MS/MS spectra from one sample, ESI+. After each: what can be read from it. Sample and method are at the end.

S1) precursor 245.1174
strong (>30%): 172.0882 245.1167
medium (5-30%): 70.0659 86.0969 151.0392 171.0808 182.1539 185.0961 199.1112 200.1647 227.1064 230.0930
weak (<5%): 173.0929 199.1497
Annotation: Likely formula C15H16O3 ([M+H]+, ion C15H17O3+). (p = 0.86). It comes off at 169 s.
Peak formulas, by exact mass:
151.0392: C8H7O3+ (C7H10 lost)
171.0808: C12H11O+ (C3H6O2 lost)
172.0882: C12H12O+•
185.0961: C13H13O+ (C2H4O2 lost)
199.1112: C14H15O+ (CH2O2 lost)
227.1064: C15H15O2+ (H2O lost)
245.1167: C15H17O3+ (precursor)

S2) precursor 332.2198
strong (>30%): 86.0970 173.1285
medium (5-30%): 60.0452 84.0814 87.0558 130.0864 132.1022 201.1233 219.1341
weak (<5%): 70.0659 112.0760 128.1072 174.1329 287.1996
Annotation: Low-mass fragments fit 173.1285 C8H17N2O2+, 132.1022 C6H14NO2+, 130.0864 C6H12NO2+, 87.0558 C3H7N2O+, 86.0970 C5H12N+, 84.0814 C5H10N+. No confident formula. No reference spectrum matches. It comes off at 163 s.

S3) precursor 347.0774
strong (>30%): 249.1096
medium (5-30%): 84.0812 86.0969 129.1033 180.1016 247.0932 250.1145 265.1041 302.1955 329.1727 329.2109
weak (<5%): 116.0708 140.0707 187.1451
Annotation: Tentative composition C12H20NaO8S+. (p = 0.56). It comes off at 157 s.
Peak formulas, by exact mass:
249.1096: C12H18NaO4+ (H2O4S lost)
265.1041: C12H18NaO5+ (H2O3S lost)

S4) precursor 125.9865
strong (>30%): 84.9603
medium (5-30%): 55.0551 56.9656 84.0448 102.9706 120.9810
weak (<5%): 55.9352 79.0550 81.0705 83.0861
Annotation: Reads as calcium adduct ion (CaC3H4NO2+). (p = 0.65). It comes off at 165 s.

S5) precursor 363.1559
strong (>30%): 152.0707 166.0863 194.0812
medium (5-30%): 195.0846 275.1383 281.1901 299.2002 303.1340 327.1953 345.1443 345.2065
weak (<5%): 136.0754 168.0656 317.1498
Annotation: Tentative composition C18H23N2O6+. (p = 0.50). It comes off at 174 s.
Peak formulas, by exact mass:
136.0754: C8H10NO+
152.0707: C8H10NO2+
166.0863: C9H12NO2+
168.0656: C8H10NO3+
194.0812: C10H12NO3+
303.1340: C16H19N2O4+ (C2H4O2 lost)
317.1498: C17H21N2O4+ (CH2O2 lost)
345.1443: C18H21N2O5+ (H2O lost)

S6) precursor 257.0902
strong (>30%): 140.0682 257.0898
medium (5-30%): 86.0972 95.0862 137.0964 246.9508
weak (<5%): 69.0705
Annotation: Tentative composition C12H14N2NaO3+. Another ion of the same compound would help confirm this. It comes off at 173 s.

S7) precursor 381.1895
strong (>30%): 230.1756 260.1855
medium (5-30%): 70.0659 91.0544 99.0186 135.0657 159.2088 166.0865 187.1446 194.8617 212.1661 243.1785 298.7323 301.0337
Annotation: Low-mass fragments fit 135.0657 C5H11O4+, 99.0186 C3H3N2O2+, 91.0544 C7H7+. No confident formula. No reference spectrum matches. It comes off at 169 s.

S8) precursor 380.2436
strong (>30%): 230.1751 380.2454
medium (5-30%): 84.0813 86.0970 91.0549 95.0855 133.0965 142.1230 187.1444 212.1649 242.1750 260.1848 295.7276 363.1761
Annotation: Tentative composition C21H34NO5+. A better scan would help confirm this. (p = 0.77). It comes off at 171 s.
Peak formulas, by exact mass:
84.0813: C5H10N+
86.0970: C5H12N+
91.0549: C7H7+
95.0855: C7H11+
142.1230: C8H16NO+
212.1649: C12H22NO2+
230.1751: C12H24NO3+
242.1750: C13H24NO3+
380.2454: C21H34NO5+ (precursor)

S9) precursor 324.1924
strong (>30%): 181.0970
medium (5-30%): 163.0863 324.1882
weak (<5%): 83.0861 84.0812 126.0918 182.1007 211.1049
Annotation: Formula candidates: C16H26N3O4+ 0.20. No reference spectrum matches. It comes off at 160 s.

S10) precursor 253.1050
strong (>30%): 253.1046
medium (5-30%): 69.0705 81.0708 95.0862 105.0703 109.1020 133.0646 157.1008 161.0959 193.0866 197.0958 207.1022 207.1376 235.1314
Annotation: Tentative composition C11H18NaO5+. Another ion of the same compound would help confirm this. (p = 0.80). It comes off at 178 s.
Peak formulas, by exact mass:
69.0705: C5H9+
81.0708: C6H9+
95.0862: C7H11+
105.0703: C8H9+
109.1020: C8H13+
133.0646: C9H9O+
161.0959: C11H13O+ (H5NaO4 lost)
193.0866: C11H13O3+ (H5NaO2 lost)
253.1046: C11H18NaO5+ (precursor)

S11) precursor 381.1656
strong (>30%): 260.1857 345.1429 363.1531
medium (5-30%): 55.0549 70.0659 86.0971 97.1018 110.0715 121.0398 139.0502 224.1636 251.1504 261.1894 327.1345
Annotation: Tentative composition C18H25N2O7+. Another ion of the same compound would help confirm this. It comes off at 175 s.

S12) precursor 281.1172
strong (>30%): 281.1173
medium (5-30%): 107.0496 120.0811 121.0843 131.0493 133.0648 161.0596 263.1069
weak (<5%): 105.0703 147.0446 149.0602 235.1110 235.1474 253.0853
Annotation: Losses from the precursor: H2O to 263.1069, C2H4 to 253.0853, CH2O2 to 235.1110. Low-mass fragments fit 120.0811 C8H10N+, 107.0496 C7H7O+, 105.0703 C8H9+. No confident formula. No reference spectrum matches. It comes off at 159 s.

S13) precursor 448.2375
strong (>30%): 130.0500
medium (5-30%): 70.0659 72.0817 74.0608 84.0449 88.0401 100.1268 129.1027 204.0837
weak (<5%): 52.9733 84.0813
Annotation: Low-mass fragments fit 130.0500 C5H8NO3+, 129.1027 C6H13N2O+, 84.0449 C4H6NO+. No confident formula. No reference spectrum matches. It comes off at 159 s.

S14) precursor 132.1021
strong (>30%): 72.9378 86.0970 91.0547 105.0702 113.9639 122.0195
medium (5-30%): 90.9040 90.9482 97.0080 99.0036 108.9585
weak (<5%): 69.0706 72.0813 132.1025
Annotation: Likely formula C6H13NO2 ([M+H]+, ion C6H14NO2+). Some main peaks are unassigned, so the spectrum may be mixed. It comes off at 175 s.

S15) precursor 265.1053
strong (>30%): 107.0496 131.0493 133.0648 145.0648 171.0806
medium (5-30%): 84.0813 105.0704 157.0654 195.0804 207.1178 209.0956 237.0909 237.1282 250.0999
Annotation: Tentative composition C12H18NaO5+. A better scan would help confirm this. (p = 0.61). It comes off at 165 s.
Peak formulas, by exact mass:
105.0704: C8H9+
107.0496: C7H7O+
131.0493: C9H7O+
133.0648: C9H9O+
145.0648: C10H9O+
157.0654: C11H9O+
171.0806: C12H11O+ (H7NaO4 lost)

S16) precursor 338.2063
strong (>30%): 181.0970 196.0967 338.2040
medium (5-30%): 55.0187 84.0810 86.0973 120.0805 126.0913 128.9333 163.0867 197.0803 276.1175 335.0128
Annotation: Low-mass fragments fit 126.0913 C7H12NO+, 120.0805 C8H10N+, 84.0810 C5H10N+. Formula candidates: C17H28N3O4+ 0.22. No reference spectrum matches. It comes off at 168 s.

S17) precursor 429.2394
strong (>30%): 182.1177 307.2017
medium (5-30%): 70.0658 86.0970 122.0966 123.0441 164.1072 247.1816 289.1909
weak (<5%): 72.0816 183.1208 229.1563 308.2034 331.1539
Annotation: Low-mass fragments fit 164.1072 C10H14NO+, 123.0441 C7H7O2+, 122.0966 C8H12N+, 86.0970 C5H12N+, 70.0658 C4H8N+. Formula candidates: C24H33N2O5+ 0.19. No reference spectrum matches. It comes off at 165 s.

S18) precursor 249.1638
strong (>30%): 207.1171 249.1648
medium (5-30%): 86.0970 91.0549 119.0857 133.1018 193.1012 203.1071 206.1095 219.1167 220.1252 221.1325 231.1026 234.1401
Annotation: Losses from the precursor: C2H4 to 221.1325, C3H6 to 207.1171, C4H8 to 193.1012. Low-mass fragments fit 133.1018 C10H13+, 119.0857 C9H11+, 91.0549 C7H7+, 86.0970 C5H12N+. No confident formula. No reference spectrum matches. It comes off at 176 s.

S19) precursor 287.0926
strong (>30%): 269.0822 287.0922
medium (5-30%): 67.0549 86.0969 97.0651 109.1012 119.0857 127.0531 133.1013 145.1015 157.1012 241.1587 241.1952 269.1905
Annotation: Losses from the precursor: H2O to 269.0822. Low-mass fragments fit 157.1012 C12H13+, 145.1015 C11H13+, 133.1013 C10H13+, 119.0857 C9H11+, 97.0651 C6H9O+, 86.0969 C5H12N+. No confident formula. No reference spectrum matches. It comes off at 171 s.

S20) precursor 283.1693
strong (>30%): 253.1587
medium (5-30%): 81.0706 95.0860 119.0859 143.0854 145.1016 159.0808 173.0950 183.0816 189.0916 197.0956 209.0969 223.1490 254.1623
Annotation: Losses from the precursor: CH2O to 253.1587. Formula candidates: C19H23O2+ 0.87. Under C19H23O2+: peaks explained: 253.1587 C18H21O+, 223.1490 C17H19+, 209.0969 C15H13O+, 197.0956 C14H13O+, 189.0916 C12H13O2+, 183.0816 C13H11O+, 159.0808 C11H11O+, 145.1016 C11H13+, 143.0854 C11H11+, 119.0859 C9H11+, 95.0860 C7H11+, 81.0706 C6H9+. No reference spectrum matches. It comes off at 171 s.

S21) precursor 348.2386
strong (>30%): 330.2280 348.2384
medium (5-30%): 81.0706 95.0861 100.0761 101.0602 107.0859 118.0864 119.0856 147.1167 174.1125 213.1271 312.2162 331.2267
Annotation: Tentative composition C17H34NO6+. A better scan would help confirm this. (p = 0.78). It comes off at 160 s.
Peak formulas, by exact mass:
81.0706: C6H9+
95.0861: C7H11+
100.0761: C5H10NO+
101.0602: C5H9O2+
107.0859: C8H11+
118.0864: C5H12NO2+
119.0856: C9H11+
147.1167: C11H15+
174.1125: C8H16NO3+
330.2280: C17H32NO5+ (H2O lost)
348.2384: C17H34NO6+ (precursor)

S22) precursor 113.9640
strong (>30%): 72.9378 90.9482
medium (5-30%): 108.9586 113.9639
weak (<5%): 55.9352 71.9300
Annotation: Reads as iron adduct ion (FeC2H4NO+). (p = 0.97). It comes off at 162 s.

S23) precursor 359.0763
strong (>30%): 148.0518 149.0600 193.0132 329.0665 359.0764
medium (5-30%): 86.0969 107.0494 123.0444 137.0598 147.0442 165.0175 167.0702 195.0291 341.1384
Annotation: Losses from the precursor: CH2O to 329.0665. Low-mass fragments fit 123.0444 C7H7O2+, 107.0494 C7H7O+, 86.0969 C5H12N+. No confident formula. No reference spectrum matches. It comes off at 177 s.

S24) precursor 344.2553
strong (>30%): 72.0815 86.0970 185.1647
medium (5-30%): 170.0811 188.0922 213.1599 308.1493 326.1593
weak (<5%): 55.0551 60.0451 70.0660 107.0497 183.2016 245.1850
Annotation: Tentatively Val-Leu-Ile, CCC(C)C(NC(=O)C(CC(C)C)NC(=O)C(N)C(C)C)C(=O)O or a related isomer (C17H33N3O4, [M+H]+). Class: Polypeptides. (p = 0.51). It comes off at 167 s.
Peak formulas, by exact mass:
60.0451: C2H6NO+
72.0815: C4H10N+
86.0970: C5H12N+
170.0811: C8H12NO3+
185.1647: C10H21N2O+
188.0922: C8H14NO4+
213.1599: C11H21N2O2+
Ranked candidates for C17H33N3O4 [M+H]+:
Val-Ile-Ile, CCC(C)C(NC(=O)C(NC(=O)C(N)C(C)C)C(C)CC)C(=O)O: 6%
Val-Ile-Leu, CCC(C)C(NC(=O)C(N)C(C)C)C(=O)NC(CC(C)C)C(=O)O: 4%
Val-Leu-Ile, CCC(C)C(NC(=O)C(CC(C)C)NC(=O)C(N)C(C)C)C(=O)O: 3%
none of these: 87%

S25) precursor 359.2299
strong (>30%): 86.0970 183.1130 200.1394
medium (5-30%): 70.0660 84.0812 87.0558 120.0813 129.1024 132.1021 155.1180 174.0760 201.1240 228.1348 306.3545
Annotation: Tentatively Asn-Leu-Ile, CCC(C)C(NC(=O)C(CC(C)C)NC(=O)C(N)CC(N)=O)C(=O)O or a related isomer (C16H30N4O5, [M+H]+). Class: Polypeptides. (p = 0.52). It comes off at 163 s.
Peak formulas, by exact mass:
70.0660: C4H8N+
84.0812: C5H10N+
86.0970: C5H12N+
87.0558: C3H7N2O+
120.0813: C8H10N+
129.1024: C6H13N2O+
132.1021: C6H14NO2+
155.1180: C8H15N2O+
174.0760: C7H12NO4+
183.1130: C9H15N2O2+
200.1394: C9H18N3O2+
201.1240: C9H17N2O3+
228.1348: C10H18N3O3+

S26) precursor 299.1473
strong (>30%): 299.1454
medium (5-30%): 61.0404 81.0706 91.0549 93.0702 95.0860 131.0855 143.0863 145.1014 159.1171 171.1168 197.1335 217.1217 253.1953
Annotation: Low-mass fragments fit 171.1168 C13H15+, 159.1171 C12H15+, 145.1014 C11H13+, 131.0855 C10H11+, 95.0860 C7H11+, 93.0702 C7H9+, 91.0549 C7H7+. No confident formula. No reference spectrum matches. It comes off at 177 s.

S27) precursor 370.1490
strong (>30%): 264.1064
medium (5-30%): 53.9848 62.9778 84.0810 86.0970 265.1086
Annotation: Low-mass fragments fit 86.0970 C5H12N+, 84.0810 C5H10N+. No confident formula. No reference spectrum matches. It comes off at 170 s.

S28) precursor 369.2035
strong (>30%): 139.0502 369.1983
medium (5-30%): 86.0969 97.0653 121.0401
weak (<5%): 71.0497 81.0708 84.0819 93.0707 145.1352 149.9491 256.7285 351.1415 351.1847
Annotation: Low-mass fragments fit 139.0502 C6H7N2O2+, 97.0653 C6H9O+, 86.0969 C5H12N+. Formula candidates: C19H25N6O2+ 0.12. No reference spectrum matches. It comes off at 162 s.

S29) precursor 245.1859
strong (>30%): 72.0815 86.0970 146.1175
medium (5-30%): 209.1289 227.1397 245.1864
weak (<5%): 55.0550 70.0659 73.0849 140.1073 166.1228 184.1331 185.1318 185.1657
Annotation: Tentatively Isoleucylisoleucine, CCC(C)C(N)C(=O)NC(C(=O)O)C(C)CC or a related isomer (C12H24N2O3, [M+H]+). (p = 0.57). It comes off at 161 s.
Peak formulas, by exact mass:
55.0550: C4H7+
70.0659: C4H8N+
72.0815: C4H10N+
86.0970: C5H12N+
140.1073: C8H14NO+
146.1175: C7H16NO2+ (C5H9NO lost)
166.1228: C10H16NO+ (C2H9NO2 lost)
184.1331: C10H18NO2+ (C2H7NO lost)
245.1864: C12H25N2O3+ (precursor)

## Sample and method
Organism or sample type: Rattus norvegicus
Instrument: Q Exactive
Preparation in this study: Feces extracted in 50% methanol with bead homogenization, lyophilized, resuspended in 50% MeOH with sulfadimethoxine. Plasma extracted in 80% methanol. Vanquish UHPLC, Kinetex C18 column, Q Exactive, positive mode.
Time: time point 2
Material: feces
Strain: Sprague Dawley
Method: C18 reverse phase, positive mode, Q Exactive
Treatment: prebiotic diet (GOS and polydextrose)
Latitude and longitude as deposited: 42.06 N, 87.67 W
Extract: methanol-water methanol-water (1:1)
Study: ONR Primary - Stool and Plasma
Tags: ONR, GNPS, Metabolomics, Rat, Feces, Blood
